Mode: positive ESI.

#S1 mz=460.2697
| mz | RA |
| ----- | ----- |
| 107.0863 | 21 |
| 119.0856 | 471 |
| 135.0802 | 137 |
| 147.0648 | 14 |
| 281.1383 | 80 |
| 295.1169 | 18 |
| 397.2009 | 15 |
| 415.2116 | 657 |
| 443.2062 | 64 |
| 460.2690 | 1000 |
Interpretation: Ion formula probably C26H38NO6+. RT 0.7 min.
Fragment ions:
119.0856 = C9H11+
135.0802 = C9H11O+
281.1383 = C15H21O5+
415.2116 = C24H31O6+ loss of C2H7N
460.2690 = precursor

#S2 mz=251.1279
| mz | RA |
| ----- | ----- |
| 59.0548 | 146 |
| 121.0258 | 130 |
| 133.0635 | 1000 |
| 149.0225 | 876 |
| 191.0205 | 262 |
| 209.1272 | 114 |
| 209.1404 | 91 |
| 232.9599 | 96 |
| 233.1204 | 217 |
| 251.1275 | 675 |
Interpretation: Likely formula C14H18O4 ([M+H]+, ion C14H19O4+). RT 1.0 min.

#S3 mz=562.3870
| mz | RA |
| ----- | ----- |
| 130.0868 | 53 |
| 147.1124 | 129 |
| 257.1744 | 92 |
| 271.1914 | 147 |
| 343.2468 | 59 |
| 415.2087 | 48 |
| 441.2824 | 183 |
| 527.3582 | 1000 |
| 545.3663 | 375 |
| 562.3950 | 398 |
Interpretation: Fragments with one fitting formula: 147.1124 C6H15N2O2+, 130.0868 C6H12NO2+. RT 0.7 min.

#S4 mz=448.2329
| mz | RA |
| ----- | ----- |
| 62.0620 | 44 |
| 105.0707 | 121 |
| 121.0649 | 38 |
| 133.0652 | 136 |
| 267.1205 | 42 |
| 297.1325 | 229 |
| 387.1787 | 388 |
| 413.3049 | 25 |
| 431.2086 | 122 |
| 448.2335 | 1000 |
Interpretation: Likely formula C24H30O7 ([M+NH4]+, ion C24H34NO7+). This scan alone may not settle the call. RT 0.6 min.
Fragment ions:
105.0707 = C8H9+
121.0649 = C8H9O+
133.0652 = C9H9O+
297.1325 = C15H21O6+
387.1787 = C22H27O6+ loss of C2H7NO
431.2086 = C24H31O7+ loss of NH3
448.2335 = precursor

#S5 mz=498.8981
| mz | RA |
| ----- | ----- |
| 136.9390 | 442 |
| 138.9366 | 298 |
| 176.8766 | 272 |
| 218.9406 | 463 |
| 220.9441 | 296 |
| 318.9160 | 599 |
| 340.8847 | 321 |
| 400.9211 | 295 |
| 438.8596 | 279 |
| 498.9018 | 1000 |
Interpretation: Likely inorganic or metal-containing ion. RT 0.5 min.

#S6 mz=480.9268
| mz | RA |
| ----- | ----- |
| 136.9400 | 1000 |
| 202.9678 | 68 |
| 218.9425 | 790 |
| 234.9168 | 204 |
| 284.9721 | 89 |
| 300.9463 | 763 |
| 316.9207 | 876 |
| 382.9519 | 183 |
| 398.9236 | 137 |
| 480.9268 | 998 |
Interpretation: Likely inorganic or metal-containing ion. RT 0.4 min.

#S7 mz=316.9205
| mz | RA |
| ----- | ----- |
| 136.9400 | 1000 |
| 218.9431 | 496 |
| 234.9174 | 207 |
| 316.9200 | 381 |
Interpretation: Probably not a sample metabolite as such: salt cluster ion, C4H9O8PNaK2+. RT 0.5 min.

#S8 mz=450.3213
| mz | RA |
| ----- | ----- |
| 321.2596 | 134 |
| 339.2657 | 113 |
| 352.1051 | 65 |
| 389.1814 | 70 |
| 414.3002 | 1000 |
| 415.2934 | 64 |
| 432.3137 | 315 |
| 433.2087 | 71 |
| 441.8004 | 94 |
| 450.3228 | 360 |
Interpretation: Likely glycodeoxycholic acid, CC(CCC(=O)NCC(=O)O)C1CCC2C3CCC4CC(O)CCC4(C)C3CC(O)C12C or a close isomer (C26H43NO5, [M+H]+). Class: Steroids and steroid derivatives. This scan alone may not settle the call. RT 0.5 min.
Fragment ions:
321.2596 = C24H33+
414.3002 = C26H40NO3+ loss of 2 H2O
432.3137 = C26H42NO4+ loss of H2O
450.3228 = precursor
Candidates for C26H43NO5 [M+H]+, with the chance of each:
glycodeoxycholic acid, CC(CCC(=O)NCC(=O)O)C1CCC2C3CCC4CC(O)CCC4(C)C3CC(O)C12C: 35%
Glycoursodeoxycholic acid, CC(CCC(=O)NCC(=O)O)C1CCC2C3C(O)CC4CC(O)CCC4(C)C3CCC12C: 4%
Glycohyodeoxycholic acid, CC(CCC(=O)NCC(=O)O)C1CCC2C3CC(O)C4CC(O)CCC4(C)C3CCC12C: 3%
not listed: 58%

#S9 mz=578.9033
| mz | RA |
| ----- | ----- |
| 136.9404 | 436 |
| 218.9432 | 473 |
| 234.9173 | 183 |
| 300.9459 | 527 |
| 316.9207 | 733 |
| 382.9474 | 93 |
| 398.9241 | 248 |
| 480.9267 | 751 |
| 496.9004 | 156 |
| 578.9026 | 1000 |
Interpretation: Likely inorganic or metal-containing ion. RT 0.4 min.

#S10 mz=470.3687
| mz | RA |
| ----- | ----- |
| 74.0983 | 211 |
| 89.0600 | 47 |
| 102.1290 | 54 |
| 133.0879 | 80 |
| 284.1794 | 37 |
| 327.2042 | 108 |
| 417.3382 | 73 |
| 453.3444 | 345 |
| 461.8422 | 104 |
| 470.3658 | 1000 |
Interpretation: Ion formula C23H52NO8+; adduct and structure open. This scan alone may not settle the call. RT 0.9 min.

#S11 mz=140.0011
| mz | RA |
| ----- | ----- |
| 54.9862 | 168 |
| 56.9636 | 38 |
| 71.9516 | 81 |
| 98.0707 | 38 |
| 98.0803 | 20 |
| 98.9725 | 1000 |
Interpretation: Likely inorganic or metal-containing ion. RT 0.1 min.

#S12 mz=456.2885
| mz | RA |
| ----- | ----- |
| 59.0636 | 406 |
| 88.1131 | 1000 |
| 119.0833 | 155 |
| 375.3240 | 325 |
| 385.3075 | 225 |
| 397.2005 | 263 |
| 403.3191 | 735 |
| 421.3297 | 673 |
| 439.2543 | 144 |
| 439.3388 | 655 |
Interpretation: Fragments with one fitting formula: 88.1131 C5H14N+. RT 0.9 min.

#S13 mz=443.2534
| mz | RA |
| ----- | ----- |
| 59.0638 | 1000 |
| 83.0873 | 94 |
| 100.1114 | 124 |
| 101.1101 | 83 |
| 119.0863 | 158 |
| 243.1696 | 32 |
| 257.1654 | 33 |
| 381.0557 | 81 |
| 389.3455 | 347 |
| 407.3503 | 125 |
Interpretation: Fragments with one fitting formula: 119.0863 C9H11+, 100.1114 C6H14N+. RT 1.0 min.

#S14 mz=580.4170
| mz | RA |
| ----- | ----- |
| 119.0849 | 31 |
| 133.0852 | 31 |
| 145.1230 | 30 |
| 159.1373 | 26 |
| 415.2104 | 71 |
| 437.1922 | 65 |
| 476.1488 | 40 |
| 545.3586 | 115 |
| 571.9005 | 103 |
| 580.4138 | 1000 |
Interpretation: Fragments with one fitting formula: 145.1230 C8H17O2+, 119.0849 C9H11+. RT 0.8 min.

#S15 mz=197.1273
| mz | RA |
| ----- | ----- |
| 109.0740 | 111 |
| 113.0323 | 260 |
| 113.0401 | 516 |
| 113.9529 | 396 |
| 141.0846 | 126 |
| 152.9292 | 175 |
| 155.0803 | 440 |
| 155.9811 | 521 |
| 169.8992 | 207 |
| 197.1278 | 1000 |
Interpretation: Ion formula probably C10H17N2O2+. This spectrum alone may not be enough to confirm it. RT 1.0 min.

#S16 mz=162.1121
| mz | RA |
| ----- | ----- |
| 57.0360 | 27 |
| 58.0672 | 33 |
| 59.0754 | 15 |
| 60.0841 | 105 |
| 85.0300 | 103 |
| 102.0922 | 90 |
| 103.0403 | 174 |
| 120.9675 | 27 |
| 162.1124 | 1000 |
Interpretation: Ion formula probably C7H16NO3+. This scan alone may not settle the call. RT 0.4 min.

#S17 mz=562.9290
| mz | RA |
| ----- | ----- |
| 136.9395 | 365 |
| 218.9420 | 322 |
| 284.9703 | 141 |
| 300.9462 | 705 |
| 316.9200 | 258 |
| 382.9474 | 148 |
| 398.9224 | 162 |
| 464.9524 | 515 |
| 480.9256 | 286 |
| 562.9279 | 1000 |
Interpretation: Likely inorganic or metal-containing ion. RT 0.4 min.

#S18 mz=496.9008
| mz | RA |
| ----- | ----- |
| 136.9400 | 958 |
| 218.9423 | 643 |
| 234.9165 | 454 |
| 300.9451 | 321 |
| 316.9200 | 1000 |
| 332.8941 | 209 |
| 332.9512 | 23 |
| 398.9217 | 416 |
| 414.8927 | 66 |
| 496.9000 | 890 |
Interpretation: Likely inorganic or metal-containing ion. RT 0.4 min.

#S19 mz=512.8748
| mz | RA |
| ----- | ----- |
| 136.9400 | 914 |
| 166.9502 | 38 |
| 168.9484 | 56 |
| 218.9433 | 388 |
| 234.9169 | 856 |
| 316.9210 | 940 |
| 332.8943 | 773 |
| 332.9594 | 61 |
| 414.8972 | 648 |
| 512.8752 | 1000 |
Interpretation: Likely inorganic or metal-containing ion. RT 0.4 min.

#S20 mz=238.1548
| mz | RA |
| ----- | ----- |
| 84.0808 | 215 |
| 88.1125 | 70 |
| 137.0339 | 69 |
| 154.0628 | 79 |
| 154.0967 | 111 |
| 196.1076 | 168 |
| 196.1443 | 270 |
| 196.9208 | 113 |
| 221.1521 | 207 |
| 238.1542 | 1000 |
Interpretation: Ion formula probably C12H20N3O2+. This ion alone may not settle the call. RT 0.1 min.
Fragment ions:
84.0808 = C5H10N+
88.1125 = C5H14N+
137.0339 = C6H5N2O2+
154.0967 = C7H12N3O+ loss of C5H8O
196.1076 = C9H14N3O2+ loss of C3H6
196.1443 = C10H18N3O+ loss of C2H2O
221.1521 = C12H19N3O+•
238.1542 = precursor

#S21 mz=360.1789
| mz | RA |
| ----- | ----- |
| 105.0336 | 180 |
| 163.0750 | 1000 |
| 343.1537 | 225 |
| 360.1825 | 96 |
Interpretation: Tentatively Di(propylene glycol) dibenzoate, CC(COCC(C)OC(=O)c1ccccc1)OC(=O)c1ccccc1 or a related isomer (C20H22O5, [M+NH4]+). RT 1.0 min.
Fragment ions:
105.0336 = C7H5O+
163.0750 = C10H11O2+
343.1537 = C20H23O5+ loss of NH3
360.1825 = precursor
Candidates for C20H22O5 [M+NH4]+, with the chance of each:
Di(propylene glycol) dibenzoate, CC(COCC(C)OC(=O)c1ccccc1)OC(=O)c1ccccc1: 40%
3-(3-benzoyloxypropoxy)propyl benzoate, O=C(OCCCOCCCOC(=O)c1ccccc1)c1ccccc1: 8%
2-(2-benzoyloxypropoxy)propyl benzoate, CC(COC(=O)c1ccccc1)OCC(C)OC(=O)c1ccccc1: 4%
2-(1-benzoyloxypropan-2-yloxy)propyl benzoate, CC(COC(=O)c1ccccc1)OC(C)COC(=O)c1ccccc1: 3%
not listed: 45%

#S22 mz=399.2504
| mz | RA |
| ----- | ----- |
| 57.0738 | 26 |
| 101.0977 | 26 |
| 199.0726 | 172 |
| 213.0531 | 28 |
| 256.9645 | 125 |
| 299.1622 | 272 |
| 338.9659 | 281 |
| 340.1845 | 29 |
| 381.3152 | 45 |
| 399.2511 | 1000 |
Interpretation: Ion formula probably C18H40O7P+. RT 0.2 min.

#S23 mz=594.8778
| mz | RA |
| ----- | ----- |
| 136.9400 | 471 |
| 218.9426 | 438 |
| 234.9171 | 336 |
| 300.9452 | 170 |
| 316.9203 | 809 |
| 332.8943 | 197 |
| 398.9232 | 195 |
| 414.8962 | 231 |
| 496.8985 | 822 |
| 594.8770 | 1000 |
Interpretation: Likely inorganic or metal-containing ion. RT 0.4 min.

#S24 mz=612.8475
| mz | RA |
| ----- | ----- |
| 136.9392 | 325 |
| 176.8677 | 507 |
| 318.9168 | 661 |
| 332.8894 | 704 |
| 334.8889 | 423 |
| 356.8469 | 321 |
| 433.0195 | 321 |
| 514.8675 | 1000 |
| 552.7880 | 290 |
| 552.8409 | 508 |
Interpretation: Likely inorganic or metal-containing ion. This scan alone may not settle the call. RT 0.5 min.

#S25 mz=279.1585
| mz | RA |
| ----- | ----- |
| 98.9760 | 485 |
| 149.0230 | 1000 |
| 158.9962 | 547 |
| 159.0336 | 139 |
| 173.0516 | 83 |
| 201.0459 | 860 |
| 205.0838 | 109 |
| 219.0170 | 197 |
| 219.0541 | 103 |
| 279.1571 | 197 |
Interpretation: Probably not a sample metabolite as such: calcium adduct ion, CaC10H27N2O4+. RT 0.1 min.

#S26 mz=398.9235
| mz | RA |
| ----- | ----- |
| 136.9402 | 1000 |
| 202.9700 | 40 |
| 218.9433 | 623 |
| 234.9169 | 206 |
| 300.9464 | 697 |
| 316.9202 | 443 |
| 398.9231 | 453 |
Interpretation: Likely inorganic or metal-containing ion. RT 0.4 min.

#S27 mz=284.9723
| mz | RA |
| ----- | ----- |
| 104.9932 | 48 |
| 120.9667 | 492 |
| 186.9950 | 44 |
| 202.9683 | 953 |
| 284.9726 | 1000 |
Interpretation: Likely inorganic or metal-containing ion. RT 0.5 min.

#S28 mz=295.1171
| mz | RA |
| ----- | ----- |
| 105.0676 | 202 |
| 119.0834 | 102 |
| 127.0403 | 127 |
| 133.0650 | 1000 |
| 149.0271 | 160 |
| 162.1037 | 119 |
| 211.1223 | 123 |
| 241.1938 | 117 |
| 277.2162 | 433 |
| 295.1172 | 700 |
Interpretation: Mass differences fit C6H10O5 to 133.0650. RT 0.7 min.

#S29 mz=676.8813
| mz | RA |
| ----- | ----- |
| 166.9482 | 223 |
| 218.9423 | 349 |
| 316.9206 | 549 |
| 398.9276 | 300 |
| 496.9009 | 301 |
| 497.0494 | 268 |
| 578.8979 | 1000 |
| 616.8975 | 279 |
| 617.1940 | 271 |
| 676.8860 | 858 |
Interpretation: Likely inorganic or metal-containing ion. This scan alone may not settle the call. RT 0.5 min.

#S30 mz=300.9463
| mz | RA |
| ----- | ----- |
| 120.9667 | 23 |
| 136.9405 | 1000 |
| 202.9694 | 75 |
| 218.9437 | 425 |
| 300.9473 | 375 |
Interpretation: Likely inorganic or metal-containing ion. RT 0.4 min.

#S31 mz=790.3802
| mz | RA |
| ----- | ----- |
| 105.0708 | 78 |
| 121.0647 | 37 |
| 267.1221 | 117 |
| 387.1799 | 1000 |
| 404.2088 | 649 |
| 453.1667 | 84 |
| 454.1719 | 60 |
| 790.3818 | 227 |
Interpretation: Ion formula probably C44H56NO12+. This ion alone may not settle the call. RT 0.6 min.
Fragment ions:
105.0708 = C8H9+
267.1221 = C14H19O5+
387.1799 = C22H27O6+
404.2088 = C22H30NO6+
453.1667 = C29H25O5+
454.1719 = C21H28NO10+
790.3818 = precursor

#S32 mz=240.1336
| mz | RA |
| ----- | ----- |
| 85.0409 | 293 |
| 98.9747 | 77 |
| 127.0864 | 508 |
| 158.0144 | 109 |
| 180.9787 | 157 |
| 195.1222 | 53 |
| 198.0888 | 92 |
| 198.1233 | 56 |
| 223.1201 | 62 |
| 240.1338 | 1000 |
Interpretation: Mass differences fit C2H2O to 198.1233. RT 0.1 min.

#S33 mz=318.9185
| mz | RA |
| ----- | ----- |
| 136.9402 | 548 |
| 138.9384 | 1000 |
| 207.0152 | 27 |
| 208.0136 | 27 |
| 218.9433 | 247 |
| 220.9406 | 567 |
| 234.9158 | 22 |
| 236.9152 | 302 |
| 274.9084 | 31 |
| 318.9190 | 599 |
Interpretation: Likely inorganic or metal-containing ion. RT 0.4 min.

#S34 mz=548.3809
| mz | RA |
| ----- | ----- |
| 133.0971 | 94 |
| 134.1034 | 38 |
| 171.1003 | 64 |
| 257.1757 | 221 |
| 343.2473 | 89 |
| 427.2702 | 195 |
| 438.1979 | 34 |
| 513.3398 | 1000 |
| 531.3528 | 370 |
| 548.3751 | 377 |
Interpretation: Likely formula C28H50O9 ([M+NH4]+, ion C28H54NO9+). RT 0.7 min.
Fragment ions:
257.1757 = C14H25O4+
343.2473 = C19H35O5+
513.3398 = C28H49O8+ loss of H2O + NH3
531.3528 = C28H51O9+ loss of NH3
548.3751 = precursor

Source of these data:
Organism: Homo sapiens
Material: postmortem serum
Clinical group: Sudden Infant Death Syndrome
Method: positive mode
Data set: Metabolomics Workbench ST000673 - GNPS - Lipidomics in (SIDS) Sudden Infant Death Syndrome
